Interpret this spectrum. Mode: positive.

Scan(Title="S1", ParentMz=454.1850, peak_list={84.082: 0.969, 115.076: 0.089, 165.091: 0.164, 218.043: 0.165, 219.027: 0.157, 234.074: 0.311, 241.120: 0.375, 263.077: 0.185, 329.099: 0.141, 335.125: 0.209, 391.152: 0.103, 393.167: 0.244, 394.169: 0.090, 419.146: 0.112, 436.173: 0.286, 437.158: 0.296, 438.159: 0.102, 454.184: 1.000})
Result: Likely calcium adduct ion: CaC17H33N3O7Na+. Estimated probability 0.53. RT = 6.6 min

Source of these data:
Source: Fusarium fujikuroi
Instrument: Q Exactive
Medium: low-nitrogen ICI medium (6 mM NH4NO3)
Treatment: unconditioned medium control
Material: culture extract
Project: Fusarium
Accession: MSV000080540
